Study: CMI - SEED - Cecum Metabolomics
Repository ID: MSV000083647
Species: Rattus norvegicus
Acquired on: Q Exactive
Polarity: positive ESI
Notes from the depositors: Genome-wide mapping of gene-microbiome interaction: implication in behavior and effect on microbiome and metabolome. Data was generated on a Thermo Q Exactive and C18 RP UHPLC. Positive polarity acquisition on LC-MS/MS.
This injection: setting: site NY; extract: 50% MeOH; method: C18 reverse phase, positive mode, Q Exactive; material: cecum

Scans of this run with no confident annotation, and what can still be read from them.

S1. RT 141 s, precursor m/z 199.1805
    72.0813,121 <C4H10N+ (loss of C7H13NO)>
    74.0966,837 <C4H12N+ (loss of C7H11NO)>
    86.0964,1000 <C5H12N+ (loss of C6H11NO)>
    100.0757,299 <C5H10NO+ (loss of C6H13N)>
    111.8549,64
    127.0760,57
    129.8292,63
    199.1808,264 <C11H23N2O+ (precursor)>
Interpretation: Ion formula probably C11H23N2O+. The call may need more than this one scan. Estimated probability 0.82.

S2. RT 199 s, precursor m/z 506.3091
    62.9180,50
    70.0653,73 <C4H8N+>
    72.0811,71 <C4H10N+>
    86.0964,130 <C5H12N+>
    120.0811,115 <C8H10N+>
    140.0680,1000 <C5H11NNaO2+>
    270.3004,65
    293.7626,64
    338.9161,78
    456.6952,64
    496.4832,70
Interpretation: Ion formula probably C26H45NNaO7+. Estimated probability 0.72.

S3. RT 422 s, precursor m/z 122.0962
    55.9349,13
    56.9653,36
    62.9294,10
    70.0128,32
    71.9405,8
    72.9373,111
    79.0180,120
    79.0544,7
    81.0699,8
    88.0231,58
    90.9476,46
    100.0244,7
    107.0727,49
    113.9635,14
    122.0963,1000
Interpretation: The ion is C8H12N+. A better scan would help confirm this.

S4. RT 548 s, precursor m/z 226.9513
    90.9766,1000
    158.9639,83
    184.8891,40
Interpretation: Likely inorganic or metal-containing ion. Estimated probability 0.65.

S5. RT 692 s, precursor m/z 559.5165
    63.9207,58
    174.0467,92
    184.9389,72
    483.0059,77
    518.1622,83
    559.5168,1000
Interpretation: The ion is C34H68N2NaO2+. Another ion of the same compound would help confirm this.

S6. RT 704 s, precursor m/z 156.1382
    56.0575,48
    69.0702,66 <C5H9+ (loss of C4H9NO)>
    72.0809,290 <C4H10N+ (loss of C5H8O)>
    87.9770,58
    115.9635,135
    156.1385,1000 <C9H18NO+ (precursor)>
Interpretation: C9H18NO+; most likely C9H17NO as [M+H]+. No structure assigned. Estimated probability 0.77.

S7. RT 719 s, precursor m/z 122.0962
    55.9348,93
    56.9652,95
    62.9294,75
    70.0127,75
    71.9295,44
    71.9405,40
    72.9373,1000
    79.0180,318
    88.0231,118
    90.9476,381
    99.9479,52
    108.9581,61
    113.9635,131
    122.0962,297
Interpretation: Ion formula probably C8H12N+. Some main peaks are unassigned, so the spectrum may be mixed.

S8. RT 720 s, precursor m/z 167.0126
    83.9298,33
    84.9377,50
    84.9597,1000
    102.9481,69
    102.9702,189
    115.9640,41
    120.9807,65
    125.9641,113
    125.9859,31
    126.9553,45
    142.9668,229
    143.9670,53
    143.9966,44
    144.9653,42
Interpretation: Likely inorganic or metal-containing ion. Estimated probability 0.80.
